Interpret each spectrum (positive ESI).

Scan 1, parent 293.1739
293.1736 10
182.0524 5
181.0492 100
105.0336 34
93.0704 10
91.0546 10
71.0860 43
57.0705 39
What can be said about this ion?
[M+H]+ of C17H24O4; a weak lead is 4-O-(2-ethylhexyl) 1-O-methyl benzene-1,4-dicarboxylate, CCCCC(CC)COC(=O)c1ccc(C(=O)OC)cc1 or something close to it. Likely class: Benzene and substituted derivatives. Estimated probability 0.51. Elutes at 37.9 min.
Candidates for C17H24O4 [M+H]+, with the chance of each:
- 4-O-(2-ethylhexyl) 1-O-methyl benzene-1,4-dicarboxylate, CCCCC(CC)COC(=O)c1ccc(C(=O)OC)cc1: 0.27
- 1-O-methyl 4-O-octyl benzene-1,4-dicarboxylate, CCCCCCCCOC(=O)c1ccc(C(=O)OC)cc1: 0.18
- other: 0.55
Peak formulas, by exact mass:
- 57.0705: C4H9+
- 71.0860: C5H11+
- 91.0546: C7H7+
- 93.0704: C7H9+
- 105.0336: C7H5O+
- 181.0492: C9H9O4+
- 293.1736: C17H25O4+ (precursor)

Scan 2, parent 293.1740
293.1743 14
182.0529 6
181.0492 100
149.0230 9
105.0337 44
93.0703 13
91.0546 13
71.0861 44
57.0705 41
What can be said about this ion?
[M+H]+ of C17H24O4; a weak lead is 4-O-(2-ethylhexyl) 1-O-methyl benzene-1,4-dicarboxylate, CCCCC(CC)COC(=O)c1ccc(C(=O)OC)cc1 or something close to it. Likely class: Benzene and substituted derivatives. Estimated probability 0.51. Elutes at 37.9 min.
Candidates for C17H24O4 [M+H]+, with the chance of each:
- 4-O-(2-ethylhexyl) 1-O-methyl benzene-1,4-dicarboxylate, CCCCC(CC)COC(=O)c1ccc(C(=O)OC)cc1: 0.27
- 1-O-methyl 4-O-octyl benzene-1,4-dicarboxylate, CCCCCCCCOC(=O)c1ccc(C(=O)OC)cc1: 0.18
- other: 0.55
Peak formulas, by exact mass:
- 57.0705: C4H9+
- 71.0861: C5H11+
- 91.0546: C7H7+
- 93.0703: C7H9+
- 105.0337: C7H5O+
- 149.0230: C8H5O3+
- 181.0492: C9H9O4+
- 293.1743: C17H25O4+ (precursor)

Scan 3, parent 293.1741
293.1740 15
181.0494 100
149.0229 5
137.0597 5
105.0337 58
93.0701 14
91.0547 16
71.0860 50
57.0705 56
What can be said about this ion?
[M+H]+ of C17H24O4; a weak lead is 4-O-(2-ethylhexyl) 1-O-methyl benzene-1,4-dicarboxylate, CCCCC(CC)COC(=O)c1ccc(C(=O)OC)cc1 or something close to it. Estimated probability 0.51. Elutes at 37.9 min.
Candidates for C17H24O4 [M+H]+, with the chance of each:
- 4-O-(2-ethylhexyl) 1-O-methyl benzene-1,4-dicarboxylate, CCCCC(CC)COC(=O)c1ccc(C(=O)OC)cc1: 0.27
- 1-O-methyl 4-O-octyl benzene-1,4-dicarboxylate, CCCCCCCCOC(=O)c1ccc(C(=O)OC)cc1: 0.18
- other: 0.55
Peak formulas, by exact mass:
- 57.0705: C4H9+
- 71.0860: C5H11+
- 91.0547: C7H7+
- 93.0701: C7H9+
- 105.0337: C7H5O+
- 137.0597: C8H9O2+
- 149.0229: C8H5O3+
- 181.0494: C9H9O4+
- 293.1740: C17H25O4+ (precursor)

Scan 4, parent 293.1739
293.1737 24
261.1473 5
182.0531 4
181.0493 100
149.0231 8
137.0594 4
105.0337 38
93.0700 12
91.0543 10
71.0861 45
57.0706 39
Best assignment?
[M+H]+ of C17H24O4; a weak lead is 4-O-(2-ethylhexyl) 1-O-methyl benzene-1,4-dicarboxylate, CCCCC(CC)COC(=O)c1ccc(C(=O)OC)cc1 or something close to it. Estimated probability 0.51. Elutes at 38.0 min.
Candidates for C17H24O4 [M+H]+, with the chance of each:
- 4-O-(2-ethylhexyl) 1-O-methyl benzene-1,4-dicarboxylate, CCCCC(CC)COC(=O)c1ccc(C(=O)OC)cc1: 0.27
- 1-O-methyl 4-O-octyl benzene-1,4-dicarboxylate, CCCCCCCCOC(=O)c1ccc(C(=O)OC)cc1: 0.18
- other: 0.55
Peak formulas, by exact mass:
- 57.0706: C4H9+
- 71.0861: C5H11+
- 91.0543: C7H7+
- 93.0700: C7H9+
- 105.0337: C7H5O+
- 137.0594: C8H9O2+
- 149.0231: C8H5O3+
- 181.0493: C9H9O4+
- 293.1737: C17H25O4+ (precursor)

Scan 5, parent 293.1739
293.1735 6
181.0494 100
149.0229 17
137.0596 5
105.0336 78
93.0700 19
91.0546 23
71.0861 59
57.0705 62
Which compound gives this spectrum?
[M+H]+ of C17H24O4; a weak lead is 4-O-(2-ethylhexyl) 1-O-methyl benzene-1,4-dicarboxylate, CCCCC(CC)COC(=O)c1ccc(C(=O)OC)cc1 or something close to it. Likely class: Benzene and substituted derivatives. Estimated probability 0.51. Elutes at 38.0 min.
Candidates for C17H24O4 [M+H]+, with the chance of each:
- 4-O-(2-ethylhexyl) 1-O-methyl benzene-1,4-dicarboxylate, CCCCC(CC)COC(=O)c1ccc(C(=O)OC)cc1: 0.27
- 1-O-methyl 4-O-octyl benzene-1,4-dicarboxylate, CCCCCCCCOC(=O)c1ccc(C(=O)OC)cc1: 0.18
- other: 0.55
Peak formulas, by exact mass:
- 57.0705: C4H9+
- 71.0861: C5H11+
- 91.0546: C7H7+
- 93.0700: C7H9+
- 105.0336: C7H5O+
- 137.0596: C8H9O2+
- 149.0229: C8H5O3+
- 181.0494: C9H9O4+
- 293.1735: C17H25O4+ (precursor)

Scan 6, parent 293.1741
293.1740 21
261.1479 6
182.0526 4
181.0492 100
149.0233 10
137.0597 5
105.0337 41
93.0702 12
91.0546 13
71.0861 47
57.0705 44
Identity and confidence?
[M+H]+ of C17H24O4; a weak lead is 4-O-(2-ethylhexyl) 1-O-methyl benzene-1,4-dicarboxylate, CCCCC(CC)COC(=O)c1ccc(C(=O)OC)cc1 or something close to it. Estimated probability 0.51. Elutes at 38.0 min.
Candidates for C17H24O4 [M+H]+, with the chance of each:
- 4-O-(2-ethylhexyl) 1-O-methyl benzene-1,4-dicarboxylate, CCCCC(CC)COC(=O)c1ccc(C(=O)OC)cc1: 0.27
- 1-O-methyl 4-O-octyl benzene-1,4-dicarboxylate, CCCCCCCCOC(=O)c1ccc(C(=O)OC)cc1: 0.18
- other: 0.55
Peak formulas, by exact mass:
- 57.0705: C4H9+
- 71.0861: C5H11+
- 91.0546: C7H7+
- 93.0702: C7H9+
- 105.0337: C7H5O+
- 137.0597: C8H9O2+
- 149.0233: C8H5O3+
- 181.0492: C9H9O4+
- 293.1740: C17H25O4+ (precursor)

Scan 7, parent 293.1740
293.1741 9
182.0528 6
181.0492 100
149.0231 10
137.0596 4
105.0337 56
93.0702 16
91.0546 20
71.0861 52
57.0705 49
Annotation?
[M+H]+ of C17H24O4; a weak lead is 4-O-(2-ethylhexyl) 1-O-methyl benzene-1,4-dicarboxylate, CCCCC(CC)COC(=O)c1ccc(C(=O)OC)cc1 or something close to it. Likely class: Benzene and substituted derivatives. Estimated probability 0.51. Elutes at 38.0 min.
Candidates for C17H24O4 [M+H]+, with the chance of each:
- 4-O-(2-ethylhexyl) 1-O-methyl benzene-1,4-dicarboxylate, CCCCC(CC)COC(=O)c1ccc(C(=O)OC)cc1: 0.27
- 1-O-methyl 4-O-octyl benzene-1,4-dicarboxylate, CCCCCCCCOC(=O)c1ccc(C(=O)OC)cc1: 0.18
- other: 0.55
Peak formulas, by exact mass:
- 57.0705: C4H9+
- 71.0861: C5H11+
- 91.0546: C7H7+
- 93.0702: C7H9+
- 105.0337: C7H5O+
- 137.0596: C8H9O2+
- 149.0231: C8H5O3+
- 181.0492: C9H9O4+
- 293.1741: C17H25O4+ (precursor)

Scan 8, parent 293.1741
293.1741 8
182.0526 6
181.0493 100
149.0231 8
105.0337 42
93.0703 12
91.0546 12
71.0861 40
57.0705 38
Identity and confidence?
[M+H]+ of C17H24O4; a weak lead is 4-O-(2-ethylhexyl) 1-O-methyl benzene-1,4-dicarboxylate, CCCCC(CC)COC(=O)c1ccc(C(=O)OC)cc1 or something close to it. Estimated probability 0.51. Elutes at 38.0 min.
Candidates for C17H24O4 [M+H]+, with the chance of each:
- 4-O-(2-ethylhexyl) 1-O-methyl benzene-1,4-dicarboxylate, CCCCC(CC)COC(=O)c1ccc(C(=O)OC)cc1: 0.27
- 1-O-methyl 4-O-octyl benzene-1,4-dicarboxylate, CCCCCCCCOC(=O)c1ccc(C(=O)OC)cc1: 0.18
- other: 0.55
Peak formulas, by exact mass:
- 57.0705: C4H9+
- 71.0861: C5H11+
- 91.0546: C7H7+
- 93.0703: C7H9+
- 105.0337: C7H5O+
- 149.0231: C8H5O3+
- 181.0493: C9H9O4+
- 293.1741: C17H25O4+ (precursor)

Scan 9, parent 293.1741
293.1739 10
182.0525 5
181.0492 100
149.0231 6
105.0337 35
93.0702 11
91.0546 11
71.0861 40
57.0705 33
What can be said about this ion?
[M+H]+ of C17H24O4; a weak lead is 4-O-(2-ethylhexyl) 1-O-methyl benzene-1,4-dicarboxylate, CCCCC(CC)COC(=O)c1ccc(C(=O)OC)cc1 or something close to it. Estimated probability 0.51. Elutes at 38.1 min.
Candidates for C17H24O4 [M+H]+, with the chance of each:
- 4-O-(2-ethylhexyl) 1-O-methyl benzene-1,4-dicarboxylate, CCCCC(CC)COC(=O)c1ccc(C(=O)OC)cc1: 0.27
- 1-O-methyl 4-O-octyl benzene-1,4-dicarboxylate, CCCCCCCCOC(=O)c1ccc(C(=O)OC)cc1: 0.18
- other: 0.55
Peak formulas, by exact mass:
- 57.0705: C4H9+
- 71.0861: C5H11+
- 91.0546: C7H7+
- 93.0702: C7H9+
- 105.0337: C7H5O+
- 149.0231: C8H5O3+
- 181.0492: C9H9O4+
- 293.1739: C17H25O4+ (precursor)

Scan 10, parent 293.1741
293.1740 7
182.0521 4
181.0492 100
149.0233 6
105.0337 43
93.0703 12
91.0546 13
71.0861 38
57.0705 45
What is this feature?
[M+H]+ of C17H24O4; a weak lead is 4-O-(2-ethylhexyl) 1-O-methyl benzene-1,4-dicarboxylate, CCCCC(CC)COC(=O)c1ccc(C(=O)OC)cc1 or something close to it. Estimated probability 0.51. Elutes at 38.1 min.
Candidates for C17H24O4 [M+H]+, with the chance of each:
- 4-O-(2-ethylhexyl) 1-O-methyl benzene-1,4-dicarboxylate, CCCCC(CC)COC(=O)c1ccc(C(=O)OC)cc1: 0.27
- 1-O-methyl 4-O-octyl benzene-1,4-dicarboxylate, CCCCCCCCOC(=O)c1ccc(C(=O)OC)cc1: 0.18
- other: 0.55
Peak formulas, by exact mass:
- 57.0705: C4H9+
- 71.0861: C5H11+
- 91.0546: C7H7+
- 93.0703: C7H9+
- 105.0337: C7H5O+
- 149.0233: C8H5O3+
- 181.0492: C9H9O4+
- 293.1740: C17H25O4+ (precursor)

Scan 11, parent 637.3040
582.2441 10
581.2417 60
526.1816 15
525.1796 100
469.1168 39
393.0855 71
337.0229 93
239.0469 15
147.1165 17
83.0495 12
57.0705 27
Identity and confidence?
[M+H]+ of C33H50O8P2; a weak lead is CC(C)(C)c1ccc(OP2(=O)OCC3(CO2)COP(=O)(Oc2ccc(C(C)(C)C)cc2C(C)(C)C)OC3)c(C(C)(C)C)c1 or something close to it. Likely class: Organic phosphoric acids and derivatives. Estimated probability 0.50. Elutes at 38.1 min.
Candidates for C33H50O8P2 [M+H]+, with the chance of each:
- CC(C)(C)c1ccc(OP2(=O)OCC3(CO2)COP(=O)(Oc2ccc(C(C)(C)C)cc2C(C)(C)C)OC3)c(C(C)(C)C)c1: 0.38
- other: 0.62
Peak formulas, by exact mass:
- 57.0705: C4H9+
- 83.0495: C5H7O+
- 147.1165: C11H15+
- 239.0469: C11H12O4P+
- 393.0855: C15H23O8P2+
- 469.1168: C21H27O8P2+
- 525.1796: C25H35O8P2+
- 581.2417: C29H43O8P2+

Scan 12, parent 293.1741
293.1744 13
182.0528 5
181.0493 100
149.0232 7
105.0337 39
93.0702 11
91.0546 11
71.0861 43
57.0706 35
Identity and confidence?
[M+H]+ of C17H24O4; a weak lead is 4-O-(2-ethylhexyl) 1-O-methyl benzene-1,4-dicarboxylate, CCCCC(CC)COC(=O)c1ccc(C(=O)OC)cc1 or something close to it. Estimated probability 0.51. Elutes at 38.1 min.
Candidates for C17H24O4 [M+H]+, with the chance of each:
- 4-O-(2-ethylhexyl) 1-O-methyl benzene-1,4-dicarboxylate, CCCCC(CC)COC(=O)c1ccc(C(=O)OC)cc1: 0.27
- 1-O-methyl 4-O-octyl benzene-1,4-dicarboxylate, CCCCCCCCOC(=O)c1ccc(C(=O)OC)cc1: 0.18
- other: 0.55
Peak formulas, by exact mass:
- 57.0706: C4H9+
- 71.0861: C5H11+
- 91.0546: C7H7+
- 93.0702: C7H9+
- 105.0337: C7H5O+
- 149.0232: C8H5O3+
- 181.0493: C9H9O4+
- 293.1744: C17H25O4+ (precursor)

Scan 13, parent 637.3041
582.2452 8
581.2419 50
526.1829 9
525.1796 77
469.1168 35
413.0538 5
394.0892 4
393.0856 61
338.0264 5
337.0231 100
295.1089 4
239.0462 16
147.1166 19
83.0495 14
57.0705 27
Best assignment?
Best ion formula, uncertain: C33H51O8P2+. Estimated probability 0.58. Elutes at 38.1 min.
Candidates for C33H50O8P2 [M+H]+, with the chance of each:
- CC(C)(C)c1ccc(OP2(=O)OCC3(CO2)COP(=O)(Oc2ccc(C(C)(C)C)cc2C(C)(C)C)OC3)c(C(C)(C)C)c1: 0.28
- other: 0.72
Peak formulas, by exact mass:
- 57.0705: C4H9+
- 83.0495: C5H7O+
- 147.1166: C11H15+
- 239.0462: C11H12O4P+
- 295.1089: C15H20O4P+
- 337.0231: C11H15O8P2+
- 393.0856: C15H23O8P2+
- 469.1168: C21H27O8P2+
- 525.1796: C25H35O8P2+
- 581.2419: C29H43O8P2+

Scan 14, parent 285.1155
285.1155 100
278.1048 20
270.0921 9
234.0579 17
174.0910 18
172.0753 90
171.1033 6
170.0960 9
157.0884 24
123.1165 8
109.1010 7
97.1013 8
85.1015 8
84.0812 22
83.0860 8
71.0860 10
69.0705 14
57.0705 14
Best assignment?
Fragments with one fitting formula: 123.1165 C9H15+, 109.1010 C8H13+, 97.1013 C7H13+, 85.1015 C6H13+, 84.0812 C5H10N+, 83.0860 C6H11+, 71.0860 C5H11+, 69.0705 C5H9+. Often a marker: 84.0812 (lysine or pipecolate immonium); isomers are possible. Elutes at 38.1 min.

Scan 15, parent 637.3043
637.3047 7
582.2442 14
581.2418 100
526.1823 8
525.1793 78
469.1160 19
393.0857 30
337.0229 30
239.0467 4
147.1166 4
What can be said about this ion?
Best ion formula, uncertain: C33H51O8P2+. Estimated probability 0.58. Elutes at 38.1 min.
Candidates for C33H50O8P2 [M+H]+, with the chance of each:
- CC(C)(C)c1ccc(OP2(=O)OCC3(CO2)COP(=O)(Oc2ccc(C(C)(C)C)cc2C(C)(C)C)OC3)c(C(C)(C)C)c1: 0.29
- other: 0.71
Peak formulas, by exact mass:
- 147.1166: C11H15+
- 239.0467: C11H12O4P+
- 393.0857: C15H23O8P2+
- 525.1793: C25H35O8P2+
- 581.2418: C29H43O8P2+
- 637.3047: C33H51O8P2+ (precursor)

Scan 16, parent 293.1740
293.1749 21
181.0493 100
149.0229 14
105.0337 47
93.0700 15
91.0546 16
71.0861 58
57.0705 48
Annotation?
[M+H]+ of C17H24O4; a weak lead is 4-O-(2-ethylhexyl) 1-O-methyl benzene-1,4-dicarboxylate, CCCCC(CC)COC(=O)c1ccc(C(=O)OC)cc1 or something close to it. Estimated probability 0.51. Elutes at 38.1 min.
Candidates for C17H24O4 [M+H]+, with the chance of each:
- 4-O-(2-ethylhexyl) 1-O-methyl benzene-1,4-dicarboxylate, CCCCC(CC)COC(=O)c1ccc(C(=O)OC)cc1: 0.27
- 1-O-methyl 4-O-octyl benzene-1,4-dicarboxylate, CCCCCCCCOC(=O)c1ccc(C(=O)OC)cc1: 0.18
- other: 0.55
Peak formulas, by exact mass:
- 57.0705: C4H9+
- 71.0861: C5H11+
- 91.0546: C7H7+
- 93.0700: C7H9+
- 105.0337: C7H5O+
- 149.0229: C8H5O3+
- 181.0493: C9H9O4+
- 293.1749: C17H25O4+ (precursor)

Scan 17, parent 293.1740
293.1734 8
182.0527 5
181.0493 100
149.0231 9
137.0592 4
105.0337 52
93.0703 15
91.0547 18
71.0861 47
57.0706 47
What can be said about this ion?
[M+H]+ of C17H24O4; a weak lead is 4-O-(2-ethylhexyl) 1-O-methyl benzene-1,4-dicarboxylate, CCCCC(CC)COC(=O)c1ccc(C(=O)OC)cc1 or something close to it. Estimated probability 0.51. Elutes at 38.2 min.
Candidates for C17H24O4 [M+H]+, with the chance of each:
- 4-O-(2-ethylhexyl) 1-O-methyl benzene-1,4-dicarboxylate, CCCCC(CC)COC(=O)c1ccc(C(=O)OC)cc1: 0.27
- 1-O-methyl 4-O-octyl benzene-1,4-dicarboxylate, CCCCCCCCOC(=O)c1ccc(C(=O)OC)cc1: 0.18
- other: 0.55
Peak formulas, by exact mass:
- 57.0706: C4H9+
- 71.0861: C5H11+
- 91.0547: C7H7+
- 93.0703: C7H9+
- 105.0337: C7H5O+
- 137.0592: C8H9O2+
- 149.0231: C8H5O3+
- 181.0493: C9H9O4+
- 293.1734: C17H25O4+ (precursor)

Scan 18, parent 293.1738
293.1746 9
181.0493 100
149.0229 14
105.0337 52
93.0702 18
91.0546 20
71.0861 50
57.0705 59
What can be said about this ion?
[M+H]+ of C17H24O4; a weak lead is 4-O-(2-ethylhexyl) 1-O-methyl benzene-1,4-dicarboxylate, CCCCC(CC)COC(=O)c1ccc(C(=O)OC)cc1 or something close to it. Estimated probability 0.51. Elutes at 38.2 min.
Candidates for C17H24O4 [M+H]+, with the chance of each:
- 4-O-(2-ethylhexyl) 1-O-methyl benzene-1,4-dicarboxylate, CCCCC(CC)COC(=O)c1ccc(C(=O)OC)cc1: 0.27
- 1-O-methyl 4-O-octyl benzene-1,4-dicarboxylate, CCCCCCCCOC(=O)c1ccc(C(=O)OC)cc1: 0.18
- other: 0.55
Peak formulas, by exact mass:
- 57.0705: C4H9+
- 71.0861: C5H11+
- 91.0546: C7H7+
- 93.0702: C7H9+
- 105.0337: C7H5O+
- 149.0229: C8H5O3+
- 181.0493: C9H9O4+
- 293.1746: C17H25O4+ (precursor)

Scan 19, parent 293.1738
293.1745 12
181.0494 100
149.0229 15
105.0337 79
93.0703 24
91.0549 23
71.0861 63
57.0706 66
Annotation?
[M+H]+ of C17H24O4; a weak lead is 4-O-(2-ethylhexyl) 1-O-methyl benzene-1,4-dicarboxylate, CCCCC(CC)COC(=O)c1ccc(C(=O)OC)cc1 or something close to it. Estimated probability 0.51. Elutes at 38.2 min.
Candidates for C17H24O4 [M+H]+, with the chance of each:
- 4-O-(2-ethylhexyl) 1-O-methyl benzene-1,4-dicarboxylate, CCCCC(CC)COC(=O)c1ccc(C(=O)OC)cc1: 0.27
- 1-O-methyl 4-O-octyl benzene-1,4-dicarboxylate, CCCCCCCCOC(=O)c1ccc(C(=O)OC)cc1: 0.18
- other: 0.55
Peak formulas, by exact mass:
- 57.0706: C4H9+
- 71.0861: C5H11+
- 91.0549: C7H7+
- 93.0703: C7H9+
- 105.0337: C7H5O+
- 149.0229: C8H5O3+
- 181.0494: C9H9O4+
- 293.1745: C17H25O4+ (precursor)

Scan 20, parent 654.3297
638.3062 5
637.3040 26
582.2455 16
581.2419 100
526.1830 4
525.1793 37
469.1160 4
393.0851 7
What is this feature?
Tentatively CC(C)(C)c1ccc(OP2(=O)OCC3(CO2)COP(=O)(Oc2ccc(C(C)(C)C)cc2C(C)(C)C)OC3)c(C(C)(C)C)c1 (C33H50O8P2, [M+NH4]+). This scan alone may not settle the call. Estimated probability 0.65. Elutes at 38.2 min.
Candidates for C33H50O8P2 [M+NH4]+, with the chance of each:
- CC(C)(C)c1ccc(OP2(=O)OCC3(CO2)COP(=O)(Oc2ccc(C(C)(C)C)cc2C(C)(C)C)OC3)c(C(C)(C)C)c1: 0.65
- other: 0.35
Peak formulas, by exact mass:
- 525.1793: C25H35O8P2+
- 581.2419: C29H43O8P2+

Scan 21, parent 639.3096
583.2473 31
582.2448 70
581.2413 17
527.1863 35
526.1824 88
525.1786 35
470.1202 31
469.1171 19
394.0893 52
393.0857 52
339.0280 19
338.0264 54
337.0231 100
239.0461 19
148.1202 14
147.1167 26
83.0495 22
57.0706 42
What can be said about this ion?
Fragments with one fitting formula: 147.1167 C11H15+, 83.0495 C5H7O+. Elutes at 38.2 min.

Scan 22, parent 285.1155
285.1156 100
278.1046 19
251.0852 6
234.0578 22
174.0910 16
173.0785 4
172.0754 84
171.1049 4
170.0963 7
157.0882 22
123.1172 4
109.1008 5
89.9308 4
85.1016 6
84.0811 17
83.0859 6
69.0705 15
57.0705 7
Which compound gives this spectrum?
Fragments with one fitting formula: 170.0963 C12H12N+, 109.1008 C8H13+, 85.1016 C6H13+, 84.0811 C5H10N+, 83.0859 C6H11+, 69.0705 C5H9+. Often a marker: 84.0811 (lysine or pipecolate immonium); isomers are possible. Elutes at 38.3 min.

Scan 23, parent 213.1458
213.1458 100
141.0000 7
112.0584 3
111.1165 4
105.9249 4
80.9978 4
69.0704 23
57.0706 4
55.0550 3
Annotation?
No annotation. Elutes at 38.3 min.

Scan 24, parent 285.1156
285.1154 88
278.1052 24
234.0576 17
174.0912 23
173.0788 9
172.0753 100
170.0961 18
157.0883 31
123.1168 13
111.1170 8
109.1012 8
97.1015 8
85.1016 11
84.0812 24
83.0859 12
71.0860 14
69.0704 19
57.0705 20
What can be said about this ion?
Fragments with one fitting formula: 123.1168 C9H15+, 111.1170 C8H15+, 109.1012 C8H13+, 97.1015 C7H13+, 85.1016 C6H13+, 84.0812 C5H10N+, 83.0859 C6H11+, 71.0860 C5H11+, 69.0704 C5H9+, 57.0705 C4H9+. Often a marker: 84.0812 (lysine or pipecolate immonium); isomers are possible. Elutes at 38.3 min.

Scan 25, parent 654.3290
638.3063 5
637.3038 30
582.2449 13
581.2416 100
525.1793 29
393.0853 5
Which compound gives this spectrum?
Best ion formula, uncertain: C33H54NO8P2+. This scan alone may not settle the call. Elutes at 38.3 min.

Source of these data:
Source given for the study: environmental samples
Material: fracking fluid
Method: carboxylic derivatization
Data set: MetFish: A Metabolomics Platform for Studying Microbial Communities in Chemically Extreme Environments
